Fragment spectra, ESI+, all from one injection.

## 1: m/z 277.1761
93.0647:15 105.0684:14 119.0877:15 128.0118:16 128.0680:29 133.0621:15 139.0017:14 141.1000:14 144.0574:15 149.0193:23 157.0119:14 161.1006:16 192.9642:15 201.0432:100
No confident formula. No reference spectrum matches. tR 3.9 min.

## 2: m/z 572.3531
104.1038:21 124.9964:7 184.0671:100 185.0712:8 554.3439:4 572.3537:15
Ion formula probably C33H50NO7+. This spectrum alone may not be enough to confirm it. Some main peaks are unassigned, so the spectrum may be mixed. tR 6.4 min.

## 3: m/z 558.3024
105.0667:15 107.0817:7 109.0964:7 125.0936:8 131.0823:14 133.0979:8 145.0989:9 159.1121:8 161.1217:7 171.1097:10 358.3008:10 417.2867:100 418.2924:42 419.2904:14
No confident formula. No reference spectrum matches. tR 6.7 min.

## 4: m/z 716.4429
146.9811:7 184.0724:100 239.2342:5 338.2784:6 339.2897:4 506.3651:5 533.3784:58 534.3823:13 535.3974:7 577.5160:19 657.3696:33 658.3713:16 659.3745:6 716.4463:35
Ion formula probably C35H68NNaO10P+. This ion alone may not settle the call. Estimated probability 0.90. tR 7.8 min.
Assigned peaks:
- m/z 716.4463 precursor
- m/z 657.3696 C32H59NaO10P+ (loss of C3H9N)
- m/z 535.3974 C32H55O6+
- m/z 239.2342 C16H31O+
- m/z 146.9811 C2H5NaO4P+

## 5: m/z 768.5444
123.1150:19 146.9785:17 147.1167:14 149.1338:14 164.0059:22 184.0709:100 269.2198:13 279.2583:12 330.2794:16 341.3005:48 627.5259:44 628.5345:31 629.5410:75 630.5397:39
Ion formula probably C41H80NNaO8P+. This ion alone may not settle the call. Estimated probability 0.64. tR 8.3 min.
Assigned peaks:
- m/z 629.5410 C39H74NaO4+
- m/z 628.5345 C35H76NNaO4P+
- m/z 627.5259 C39H72NaO4+
- m/z 330.2794 C22H36NO+
- m/z 147.1167 C11H15+

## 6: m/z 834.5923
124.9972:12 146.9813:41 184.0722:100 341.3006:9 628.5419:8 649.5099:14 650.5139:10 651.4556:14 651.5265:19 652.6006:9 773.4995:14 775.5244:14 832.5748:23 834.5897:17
Likely the lipid PC 40:6 (C48H84NO8P, [M+H]+). A better scan would help confirm this. Estimated probability 0.86. tR 9.1 min.
Assigned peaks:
- m/z 834.5897 precursor
- m/z 775.5244 C45H76O8P+ (loss of C3H9N)
- m/z 652.6006 C44H78NO2+
- m/z 651.4556 C37H66NO6P+•
- m/z 650.5139 C42H68NO4+
- m/z 649.5099 C36H74O7P+
- m/z 628.5419 C37H75NO4P+

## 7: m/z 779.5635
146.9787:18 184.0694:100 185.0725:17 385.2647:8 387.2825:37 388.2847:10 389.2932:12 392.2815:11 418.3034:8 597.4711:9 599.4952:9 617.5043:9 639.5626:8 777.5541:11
Ion formula probably C42H81N2NaO7P+. Estimated probability 0.56. tR 10.0 min.

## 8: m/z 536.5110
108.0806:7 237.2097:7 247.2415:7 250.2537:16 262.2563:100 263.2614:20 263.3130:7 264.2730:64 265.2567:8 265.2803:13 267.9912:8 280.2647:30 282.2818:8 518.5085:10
Fragments with one fitting formula: 108.0806 C7H10N+. No confident formula. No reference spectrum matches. tR 12.5 min.

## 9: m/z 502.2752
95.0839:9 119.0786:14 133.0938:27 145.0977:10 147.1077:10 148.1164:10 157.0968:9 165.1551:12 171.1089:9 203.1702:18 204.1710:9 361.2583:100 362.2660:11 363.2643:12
Ion formula probably C26H41NNaO7+. Estimated probability 0.52. tR 16.2 min.
Assigned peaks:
- m/z 361.2583 C19H37O6+
- m/z 204.1710 C12H23NNa+

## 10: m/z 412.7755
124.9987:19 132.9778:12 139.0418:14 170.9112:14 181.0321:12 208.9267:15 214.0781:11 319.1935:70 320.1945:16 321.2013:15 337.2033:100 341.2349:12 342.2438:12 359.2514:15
No confident formula. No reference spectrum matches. tR 16.6 min.

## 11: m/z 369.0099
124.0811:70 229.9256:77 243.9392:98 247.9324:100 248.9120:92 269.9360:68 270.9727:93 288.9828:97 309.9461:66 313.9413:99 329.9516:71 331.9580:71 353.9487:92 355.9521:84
Likely inorganic or metal-containing ion. Estimated probability 0.65. tR 16.8 min.

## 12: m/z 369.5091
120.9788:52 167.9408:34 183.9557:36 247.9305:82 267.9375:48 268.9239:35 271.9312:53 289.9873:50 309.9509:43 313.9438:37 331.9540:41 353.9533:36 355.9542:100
Likely inorganic or metal-containing ion. Estimated probability 0.65. tR 16.9 min.

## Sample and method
Species: Homo sapiens
Instrument: maXis
Preparation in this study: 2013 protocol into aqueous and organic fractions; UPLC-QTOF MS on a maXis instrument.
Study design: Human gastrointestinal mucosal biopsies and stool were profiled by untargeted LC-MS metabolomics. Aqueous and organic extraction fractions were measured separately.
Material: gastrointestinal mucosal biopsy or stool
Method: organic extract, maXis
Project: Human dataset
Keywords: Human, Gastrointestinal tract
